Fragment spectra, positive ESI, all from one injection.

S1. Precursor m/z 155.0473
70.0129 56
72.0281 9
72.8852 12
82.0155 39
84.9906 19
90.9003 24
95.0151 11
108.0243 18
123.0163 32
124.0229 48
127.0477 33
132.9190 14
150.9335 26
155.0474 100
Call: No confident match or formula. RT = 0.5 min

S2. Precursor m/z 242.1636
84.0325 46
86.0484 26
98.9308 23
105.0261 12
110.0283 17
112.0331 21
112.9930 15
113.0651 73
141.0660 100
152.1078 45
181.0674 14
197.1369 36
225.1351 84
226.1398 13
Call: Neutral losses: NH3 to 225.1351. RT = 0.9 min

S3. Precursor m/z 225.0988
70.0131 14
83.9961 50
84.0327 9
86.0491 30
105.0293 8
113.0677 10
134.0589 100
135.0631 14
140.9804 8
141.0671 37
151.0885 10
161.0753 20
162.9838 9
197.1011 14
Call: Ranked ion formulas (unconfirmed): C9H13N4O3+, score 0.29. RT = 1.2 min

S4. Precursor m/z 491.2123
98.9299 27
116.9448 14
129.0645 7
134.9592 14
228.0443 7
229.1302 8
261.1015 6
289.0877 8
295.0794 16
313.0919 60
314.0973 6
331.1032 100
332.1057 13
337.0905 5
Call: Ion formula probably C20H36NaO12+. RT = 1.9 min

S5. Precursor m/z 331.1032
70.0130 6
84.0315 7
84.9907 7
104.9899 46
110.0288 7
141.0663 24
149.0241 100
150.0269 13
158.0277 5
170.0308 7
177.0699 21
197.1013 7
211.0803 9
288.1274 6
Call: Ion formula probably C14H19O9+. This scan alone may not settle the call. RT = 2.0 min

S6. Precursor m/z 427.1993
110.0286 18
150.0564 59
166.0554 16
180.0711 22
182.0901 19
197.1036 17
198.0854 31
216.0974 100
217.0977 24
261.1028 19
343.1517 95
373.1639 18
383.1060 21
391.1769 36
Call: Neutral losses: 2 H2O to 391.1769, 3 H2O to 373.1639. Ranked ion formulas (unconfirmed): C20H32N2O6P+, score 0.22. RT = 2.1 min

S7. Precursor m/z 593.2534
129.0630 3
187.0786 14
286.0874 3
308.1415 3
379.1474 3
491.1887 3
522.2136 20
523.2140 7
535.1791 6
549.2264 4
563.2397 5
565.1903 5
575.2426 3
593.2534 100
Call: Neutral losses: H2O to 575.2426, CH2O to 563.2397. RT = 2.2 min

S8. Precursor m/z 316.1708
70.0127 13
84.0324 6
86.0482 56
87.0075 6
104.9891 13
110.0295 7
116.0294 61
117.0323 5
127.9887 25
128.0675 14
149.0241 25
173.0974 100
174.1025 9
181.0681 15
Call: Low-mass fragments fit 87.0075 C3H3O3+. Ranked ion formulas (unconfirmed): C14H26N3O3S+, score 0.11. RT = 2.4 min

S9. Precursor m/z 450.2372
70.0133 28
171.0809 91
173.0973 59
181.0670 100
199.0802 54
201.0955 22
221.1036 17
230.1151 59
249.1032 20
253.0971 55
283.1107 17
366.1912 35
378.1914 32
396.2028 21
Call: Neutral losses: 3 H2O to 396.2028. RT = 2.4 min

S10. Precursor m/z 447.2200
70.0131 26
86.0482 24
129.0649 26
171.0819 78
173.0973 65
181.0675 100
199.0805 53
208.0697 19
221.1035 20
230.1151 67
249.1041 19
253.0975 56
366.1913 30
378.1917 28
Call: No annotation. RT = 2.5 min

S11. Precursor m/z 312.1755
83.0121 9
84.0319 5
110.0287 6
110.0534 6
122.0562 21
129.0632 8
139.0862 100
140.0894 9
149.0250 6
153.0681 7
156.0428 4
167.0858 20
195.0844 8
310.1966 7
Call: Ranked ion formulas (unconfirmed): C15H26N3O2S+, score 0.09. RT = 2.6 min

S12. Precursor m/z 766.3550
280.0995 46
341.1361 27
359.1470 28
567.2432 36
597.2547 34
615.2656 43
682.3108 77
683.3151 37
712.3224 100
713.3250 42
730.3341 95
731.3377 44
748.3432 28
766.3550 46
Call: Neutral losses: H2O to 748.3432, 2 H2O to 730.3341, 3 H2O to 712.3224. RT = 2.6 min

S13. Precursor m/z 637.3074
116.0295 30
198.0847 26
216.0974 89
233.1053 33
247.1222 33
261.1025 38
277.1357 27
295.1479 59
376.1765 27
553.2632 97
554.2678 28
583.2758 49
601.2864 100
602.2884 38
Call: Neutral losses: 2 H2O to 601.2864, 3 H2O to 583.2758. RT = 2.6 min

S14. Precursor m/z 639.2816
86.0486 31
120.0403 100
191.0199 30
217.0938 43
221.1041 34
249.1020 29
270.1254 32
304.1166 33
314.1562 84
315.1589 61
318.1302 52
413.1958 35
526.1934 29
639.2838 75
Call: Not annotated. RT = 2.8 min

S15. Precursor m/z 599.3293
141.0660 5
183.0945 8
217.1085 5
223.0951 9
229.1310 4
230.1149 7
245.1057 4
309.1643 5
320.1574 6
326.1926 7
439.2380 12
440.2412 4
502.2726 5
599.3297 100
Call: Ranked ion formulas (unconfirmed): C32H47N4O5S+, score 0.14. RT = 2.9 min

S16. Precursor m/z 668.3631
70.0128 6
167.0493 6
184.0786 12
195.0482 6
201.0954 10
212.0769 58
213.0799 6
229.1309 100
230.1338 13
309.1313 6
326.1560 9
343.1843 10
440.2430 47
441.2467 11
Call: Ranked ion formulas (unconfirmed): C31H59NO10PS+, score 0.08. RT = 2.9 min

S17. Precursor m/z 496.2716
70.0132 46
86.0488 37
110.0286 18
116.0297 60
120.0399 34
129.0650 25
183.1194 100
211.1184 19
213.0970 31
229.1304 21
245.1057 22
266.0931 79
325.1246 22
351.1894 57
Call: No annotation. RT = 3.0 min

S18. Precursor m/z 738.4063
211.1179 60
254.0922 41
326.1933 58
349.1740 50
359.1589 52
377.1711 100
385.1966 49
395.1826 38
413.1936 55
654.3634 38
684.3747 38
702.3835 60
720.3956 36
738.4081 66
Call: Neutral losses: H2O to 720.3956, 2 H2O to 702.3835, 3 H2O to 684.3747. Ranked ion formulas (unconfirmed): C38H60NO13+, score 0.47; C36H61NNaO13+, score 0.12. RT = 3.0 min

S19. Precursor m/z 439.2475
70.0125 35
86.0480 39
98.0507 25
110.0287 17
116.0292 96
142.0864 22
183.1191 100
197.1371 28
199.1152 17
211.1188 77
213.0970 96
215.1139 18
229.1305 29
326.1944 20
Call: No annotation. RT = 3.1 min

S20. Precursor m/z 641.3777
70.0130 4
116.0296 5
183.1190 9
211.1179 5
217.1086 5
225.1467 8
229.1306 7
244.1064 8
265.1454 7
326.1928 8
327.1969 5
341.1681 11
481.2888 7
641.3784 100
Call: No confident match or formula. RT = 3.2 min

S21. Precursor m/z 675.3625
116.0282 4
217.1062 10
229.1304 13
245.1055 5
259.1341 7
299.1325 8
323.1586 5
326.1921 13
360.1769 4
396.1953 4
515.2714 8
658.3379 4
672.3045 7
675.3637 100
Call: Neutral losses: NH3 to 658.3379. Ranked ion formulas (unconfirmed): C34H51N4O10+, score 0.38. RT = 3.5 min

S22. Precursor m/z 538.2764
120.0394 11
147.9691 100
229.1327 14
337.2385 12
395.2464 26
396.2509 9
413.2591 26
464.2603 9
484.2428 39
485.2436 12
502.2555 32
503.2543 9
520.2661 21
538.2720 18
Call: Neutral losses: H2O to 520.2661, 2 H2O to 502.2555, 3 H2O to 484.2428. Ranked ion formulas (unconfirmed): C30H40N3O4S+, score 0.17. RT = 3.6 min

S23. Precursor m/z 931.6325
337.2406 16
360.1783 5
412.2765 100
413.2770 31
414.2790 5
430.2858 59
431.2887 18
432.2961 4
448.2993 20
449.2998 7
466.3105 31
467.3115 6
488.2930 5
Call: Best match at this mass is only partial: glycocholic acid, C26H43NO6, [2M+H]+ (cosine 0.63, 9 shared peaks). RT = 3.9 min

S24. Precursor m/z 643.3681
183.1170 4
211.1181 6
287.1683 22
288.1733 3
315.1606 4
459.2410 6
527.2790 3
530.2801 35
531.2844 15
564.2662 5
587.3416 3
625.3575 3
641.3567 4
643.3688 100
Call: No confident match or formula. RT = 4.1 min

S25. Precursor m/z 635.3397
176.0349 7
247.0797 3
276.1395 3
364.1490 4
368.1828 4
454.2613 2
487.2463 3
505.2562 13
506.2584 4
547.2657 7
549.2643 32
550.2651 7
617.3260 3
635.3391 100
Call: Neutral losses: H2O to 617.3260. Ranked ion formulas (unconfirmed): C29H51N2O13+, score 0.11. RT = 4.3 min

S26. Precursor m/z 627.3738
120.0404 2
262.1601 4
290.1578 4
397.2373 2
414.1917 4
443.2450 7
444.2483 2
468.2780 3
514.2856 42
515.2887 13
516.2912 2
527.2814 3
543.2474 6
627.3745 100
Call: No confident match or formula. RT = 4.5 min

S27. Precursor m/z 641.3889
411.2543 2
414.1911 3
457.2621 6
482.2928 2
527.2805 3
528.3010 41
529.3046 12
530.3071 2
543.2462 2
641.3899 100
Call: Not annotated. RT = 4.7 min

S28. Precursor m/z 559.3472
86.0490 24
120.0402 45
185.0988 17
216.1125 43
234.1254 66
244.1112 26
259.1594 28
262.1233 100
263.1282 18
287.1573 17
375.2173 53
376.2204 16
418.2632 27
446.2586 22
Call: Not annotated. RT = 4.7 min

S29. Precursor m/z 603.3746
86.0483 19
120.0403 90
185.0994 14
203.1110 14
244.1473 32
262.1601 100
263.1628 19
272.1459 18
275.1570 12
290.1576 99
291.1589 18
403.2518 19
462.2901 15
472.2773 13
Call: Unknown. RT = 4.8 min

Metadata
Organism: Photobacterium galatheae
MS platform: impact HD
Medium: DSMZ medium 535
Setting: growth temperature 30 C
Extract: methanol
Strain: DSM 100496
Study: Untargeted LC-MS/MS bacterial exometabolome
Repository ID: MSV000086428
